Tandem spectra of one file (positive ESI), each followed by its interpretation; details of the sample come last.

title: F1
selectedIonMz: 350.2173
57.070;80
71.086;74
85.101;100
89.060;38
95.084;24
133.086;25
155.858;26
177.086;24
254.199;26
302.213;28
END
Tentative composition C16H32NO7+. A better scan would help confirm this. Confidence 0.84. The spectrum may be mixed. Eluted at 2.5 min. CE 30.
Peak assignments: 133.086 C6H13O3+; 95.084 C7H11+; 89.060 C4H9O2+; 85.101 C6H13+; 71.086 C5H11+; 57.070 C4H9+

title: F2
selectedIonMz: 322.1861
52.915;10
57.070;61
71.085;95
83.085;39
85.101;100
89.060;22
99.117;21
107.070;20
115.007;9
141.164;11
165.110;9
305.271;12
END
Tentative composition C14H28NO7+. Confidence 0.51. The spectrum may be mixed. Eluted at 2.5 min. CE 30.
Peak assignments: 141.164 C10H21+; 107.070 C4H11O3+; 99.117 C7H15+; 89.060 C4H9O2+; 85.101 C6H13+; 83.085 C6H11+; 71.085 C5H11+; 57.070 C4H9+

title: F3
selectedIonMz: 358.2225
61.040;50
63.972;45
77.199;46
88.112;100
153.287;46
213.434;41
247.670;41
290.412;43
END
Tentative composition C18H32NO6+. Another ion of the same compound would help confirm this. Much of the strong signal is not assigned to this ion. The spectrum may be mixed. Eluted at 2.5 min. CE 30.

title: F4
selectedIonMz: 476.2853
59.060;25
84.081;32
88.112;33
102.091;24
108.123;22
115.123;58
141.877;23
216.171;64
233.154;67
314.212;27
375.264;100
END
Fragments with one fitting formula: 115.123 C6H15N2+, 102.091 C5H12NO+, 88.112 C5H14N+, 84.081 C5H10N+, 59.060 C2H7N2+. Commonly read as 84.081 (lysine or pipecolate immonium), though other structures fit. The spectrum may be mixed. Eluted at 2.5 min. CE 30.

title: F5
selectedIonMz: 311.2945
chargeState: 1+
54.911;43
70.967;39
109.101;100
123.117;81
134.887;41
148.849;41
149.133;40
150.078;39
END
Tentative composition C20H39O2+. Confidence 0.65. The spectrum may be mixed. Eluted at 2.5 min. CE 30.
Peak assignments: 149.133 C11H17+; 123.117 C9H15+; 109.101 C8H13+

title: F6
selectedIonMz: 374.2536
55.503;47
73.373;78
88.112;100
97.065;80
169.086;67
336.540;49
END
Tentative composition C19H36NO6+. Confidence 0.89. The spectrum may be mixed. Eluted at 2.5 min. CE 30.
Peak assignments: 169.086 C9H13O3+; 97.065 C6H9O+; 88.112 C5H14N+

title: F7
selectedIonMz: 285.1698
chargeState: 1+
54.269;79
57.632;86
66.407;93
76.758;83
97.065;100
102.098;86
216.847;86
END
Tentative composition C15H25O5+. Another ion of the same compound would help confirm this. Much of the strong signal is not assigned to this ion. The spectrum may be mixed. Eluted at 2.5 min. CE 30.

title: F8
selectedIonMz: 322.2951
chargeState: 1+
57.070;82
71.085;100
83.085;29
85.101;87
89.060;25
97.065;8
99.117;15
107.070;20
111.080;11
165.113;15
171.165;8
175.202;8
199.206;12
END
Ion C17H40NO4+, likely [M+NH4]+ of C17H36O4; structure open. Class: Organooxygen compounds. Confidence 0.84. Eluted at 2.5 min. CE 30.
Ranked candidates for C17H36O4 [M+NH4]+: 2-[2-[2-(8-methyldecoxy)ethoxy]ethoxy]ethanol, CCC(C)CCCCCCCOCCOCCOCCO 7%; 2-[2-(2-undecoxyethoxy)ethoxy]ethanol, CCCCCCCCCCCOCCOCCOCCO 5%; not listed 88%
Peak assignments: 111.080 C7H11O+; 107.070 C4H11O3+; 99.117 C7H15+; 97.065 C6H9O+; 85.101 C6H13+; 83.085 C6H11+; 71.085 C5H11+; 57.070 C4H9+

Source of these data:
Source: Caenorhabditis elegans
Acquired on: Thermo Orbitrap ID-X Tribrid
Time: day 1 adult
Medium: NGM plates with OP50, 51 mM NaCl
Method: positive mode lipidomics, C18
Genotype: osm-8(dr170) ptr-23(dr180) double mutant
Material: whole worms (day 1 adults)
Sample: sample source: C.Elegans tissue
Dataset: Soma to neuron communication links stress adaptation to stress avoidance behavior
